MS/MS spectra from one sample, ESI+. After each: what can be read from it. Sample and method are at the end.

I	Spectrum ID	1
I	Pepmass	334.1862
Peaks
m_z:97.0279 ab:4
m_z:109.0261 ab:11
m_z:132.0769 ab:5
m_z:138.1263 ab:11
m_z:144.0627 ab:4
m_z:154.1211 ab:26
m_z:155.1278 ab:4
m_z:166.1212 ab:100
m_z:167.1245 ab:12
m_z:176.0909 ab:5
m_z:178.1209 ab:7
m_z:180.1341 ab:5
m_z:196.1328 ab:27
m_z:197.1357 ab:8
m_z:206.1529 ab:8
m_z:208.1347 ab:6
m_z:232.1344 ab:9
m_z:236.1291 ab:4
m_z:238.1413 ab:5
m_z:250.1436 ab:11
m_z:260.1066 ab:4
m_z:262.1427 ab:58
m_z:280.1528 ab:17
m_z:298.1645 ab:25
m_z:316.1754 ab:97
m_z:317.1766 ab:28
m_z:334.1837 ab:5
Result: Ion C15H28NO7+, likely [M+H]+ of C15H27NO7; structure open. Retention time: 56 s.
Annotated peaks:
- m/z 97.0279 C5H5O2+
- m/z 138.1263 C9H16N+
- m/z 154.1211 C9H16NO+
- m/z 166.1212 C10H16NO+
- m/z 176.0909 C7H14NO4+
- m/z 178.1209 C11H16NO+
- m/z 196.1328 C11H18NO2+
- m/z 206.1529 C13H20NO+
- m/z 238.1413 C13H20NO3+ (C2H8O4 lost)
- m/z 250.1436 C14H20NO3+ (CH8O4 lost)
- m/z 262.1427 C15H20NO3+ (H8O4 lost)
- m/z 280.1528 C15H22NO4+ (3 H2O lost)
- m/z 298.1645 C15H24NO5+ (2 H2O lost)
- m/z 316.1754 C15H26NO6+ (H2O lost)
- m/z 334.1837 C15H28NO7+ precursor

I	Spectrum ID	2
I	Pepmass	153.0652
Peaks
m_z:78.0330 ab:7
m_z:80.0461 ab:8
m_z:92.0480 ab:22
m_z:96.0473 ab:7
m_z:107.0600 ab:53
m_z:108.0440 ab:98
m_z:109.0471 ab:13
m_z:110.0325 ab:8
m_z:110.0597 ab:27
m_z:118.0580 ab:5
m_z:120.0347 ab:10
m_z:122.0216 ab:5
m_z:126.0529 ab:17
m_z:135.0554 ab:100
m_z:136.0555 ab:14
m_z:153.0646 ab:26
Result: Tentatively 2-(methylamino)pyridine-3-carboxylic acid, CNc1ncccc1C(=O)O (C7H8N2O2, [M+H]+). Retention time: 22 s.
Annotated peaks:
- m/z 78.0330 C5H4N+ (C2H5NO2 lost)
- m/z 107.0600 C6H7N2+ (CH2O2 lost)
- m/z 108.0440 C6H6NO+ (CH3NO lost)
- m/z 110.0597 C6H8NO+ (HNCO lost)
- m/z 135.0554 C7H7N2O+ (H2O lost)
- m/z 153.0646 C7H9N2O2+ precursor
Candidates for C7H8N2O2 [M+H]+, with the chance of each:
- 2-(methylamino)pyridine-3-carboxylic acid, CNc1ncccc1C(=O)O: 0.54
- other: 0.46

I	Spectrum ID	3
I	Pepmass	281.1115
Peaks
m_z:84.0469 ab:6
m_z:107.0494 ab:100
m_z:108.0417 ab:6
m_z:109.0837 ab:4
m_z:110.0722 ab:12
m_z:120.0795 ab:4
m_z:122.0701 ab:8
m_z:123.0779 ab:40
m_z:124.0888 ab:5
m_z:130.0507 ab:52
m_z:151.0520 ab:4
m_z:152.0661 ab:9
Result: Ion C13H17N2O5+, likely [M+H]+ of C13H16N2O5; structure open. Class: Carboxylic acids and derivatives. Retention time: 37 s.
Annotated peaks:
- m/z 107.0494 C7H7O+
- m/z 120.0795 C8H10N+
Candidates, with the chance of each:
- (2,5-dioxopyrrolidin-1-yl) 3-(4-hydroxyphenyl)propanoate, O=C(CCc1ccc(O)cc1)ON1C(=O)CCC1=O as [M+NH4]+: 0.07
- NC(=O)CCC(NC(=O)Cc1ccc(O)cc1)C(=O)O as [M+H]+ (in silico): 0.05
- 3-hydroxyphenylacetoylglutamine, NC(=O)CCC(NC(=O)Cc1cccc(O)c1)C(=O)O as [M+H]+: 0.04
- other: 0.84

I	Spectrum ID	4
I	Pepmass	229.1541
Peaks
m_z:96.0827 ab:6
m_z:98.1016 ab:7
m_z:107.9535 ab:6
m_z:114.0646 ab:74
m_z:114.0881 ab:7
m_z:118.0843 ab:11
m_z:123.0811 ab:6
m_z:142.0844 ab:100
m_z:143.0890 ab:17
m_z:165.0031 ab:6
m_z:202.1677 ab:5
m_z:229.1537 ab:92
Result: Composition C11H21N2O3+; not identified further. This scan alone may not settle the call. Much of the strong signal is not assigned to this ion. Retention time: 20 s.

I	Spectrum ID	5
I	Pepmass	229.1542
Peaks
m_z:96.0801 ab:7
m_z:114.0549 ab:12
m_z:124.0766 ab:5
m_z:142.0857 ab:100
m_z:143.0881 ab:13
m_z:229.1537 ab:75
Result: Tentatively Tmap, CC(C(=O)N1CCCC1C(=O)[O-])[N+](C)(C)C (C11H20N2O3, [M+H]+). This scan alone may not settle the call. Retention time: 20 s.
Annotated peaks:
- m/z 96.0801 C6H10N+
- m/z 114.0549 C5H8NO2+
- m/z 142.0857 C7H12NO2+ (C4H9NO lost)
- m/z 229.1537 C11H21N2O3+ precursor
Candidates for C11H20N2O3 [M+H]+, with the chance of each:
- Tmap, CC(C(=O)N1CCCC1C(=O)[O-])[N+](C)(C)C: 0.67
- other: 0.33

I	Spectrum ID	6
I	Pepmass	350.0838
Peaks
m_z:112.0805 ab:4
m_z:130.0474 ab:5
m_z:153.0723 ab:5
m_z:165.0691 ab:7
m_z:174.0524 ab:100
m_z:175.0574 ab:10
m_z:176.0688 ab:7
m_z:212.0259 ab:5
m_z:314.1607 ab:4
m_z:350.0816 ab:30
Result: [M+Na]+ of C14H17NO8; probably Acetaminophen glucuronide, CC(=O)Nc1ccc(OC2OC(C(=O)O)C(O)C(O)C2O)cc1 or a near isomer. Class: Organooxygen compounds. Retention time: 24 s.
Annotated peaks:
- m/z 130.0474 C3H9NNaO3+
- m/z 165.0691 C13H9+
- m/z 174.0524 C8H9NNaO2+
- m/z 176.0688 C10H10NO2+
- m/z 350.0816 C14H17NNaO8+ precursor
Candidates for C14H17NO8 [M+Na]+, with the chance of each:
- Acetaminophen glucuronide, CC(=O)Nc1ccc(OC2OC(C(=O)O)C(O)C(O)C2O)cc1: 0.72
- CC(=O)Nc1ccccc1OC1OC(C(=O)O)C(O)C(O)C1O: 0.06
- other: 0.22

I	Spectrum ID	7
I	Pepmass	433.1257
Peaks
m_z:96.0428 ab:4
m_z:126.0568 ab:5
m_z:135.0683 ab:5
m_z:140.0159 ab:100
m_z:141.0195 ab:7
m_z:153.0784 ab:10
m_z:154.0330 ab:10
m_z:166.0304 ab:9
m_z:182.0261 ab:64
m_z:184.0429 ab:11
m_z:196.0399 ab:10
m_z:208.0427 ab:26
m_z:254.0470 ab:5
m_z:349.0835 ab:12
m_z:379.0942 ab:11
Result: Ion C17H25N2O9S+, likely [M+H]+ of C17H24N2O9S; structure open. Retention time: 37 s.
Annotated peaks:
- m/z 140.0159 C6H6NOS+
- m/z 153.0784 C8H11NO2+•
- m/z 154.0330 C3H8NO6+
- m/z 166.0304 C8H8NOS+
- m/z 182.0261 C8H8NO2S+
- m/z 208.0427 C10H10NO2S+
- m/z 254.0470 C11H12NO4S+
- m/z 349.0835 C16H17N2O5S+ (CH8O4 lost)
- m/z 379.0942 C17H19N2O6S+ (3 H2O lost)
Candidates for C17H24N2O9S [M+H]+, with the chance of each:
- CC(=O)Nc1ccc(O)c(SCC(NCC(=O)C(O)C(O)C(O)CO)C(=O)O)c1 (in silico): 0.11
- other: 0.89

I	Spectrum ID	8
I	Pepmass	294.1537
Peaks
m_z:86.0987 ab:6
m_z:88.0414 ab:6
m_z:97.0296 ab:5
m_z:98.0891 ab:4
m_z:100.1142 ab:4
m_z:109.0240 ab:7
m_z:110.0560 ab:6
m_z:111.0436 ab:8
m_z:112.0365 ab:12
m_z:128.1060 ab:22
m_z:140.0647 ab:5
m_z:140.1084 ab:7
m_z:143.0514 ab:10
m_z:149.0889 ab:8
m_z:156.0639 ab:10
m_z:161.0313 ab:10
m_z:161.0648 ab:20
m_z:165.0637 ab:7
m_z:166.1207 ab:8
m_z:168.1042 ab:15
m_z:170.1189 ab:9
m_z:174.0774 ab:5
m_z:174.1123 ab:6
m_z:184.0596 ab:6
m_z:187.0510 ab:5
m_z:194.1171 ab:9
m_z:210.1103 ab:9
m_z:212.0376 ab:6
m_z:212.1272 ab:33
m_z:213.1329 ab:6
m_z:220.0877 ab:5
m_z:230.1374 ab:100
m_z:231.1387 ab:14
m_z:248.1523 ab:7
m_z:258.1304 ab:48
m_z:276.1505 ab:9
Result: Ion C12H24NO7+, likely [M+H]+ of C12H23NO7; structure open. Retention time: 24 s.
Annotated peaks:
- m/z 111.0436 C6H7O2+
- m/z 128.1060 C7H14NO+
- m/z 156.0639 C7H10NO3+
- m/z 174.1123 C8H16NO3+
- m/z 194.1171 C11H16NO2+
- m/z 210.1103 C11H16NO3+ (CH8O4 lost)
- m/z 212.1272 C11H18NO3+ (CH6O4 lost)
- m/z 230.1374 C11H20NO4+ (CH2O2 + H2O lost)

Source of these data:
Species: Homo sapiens
Acquired on: maXis
Material: plasma
Project: S aureus infection biomarkers
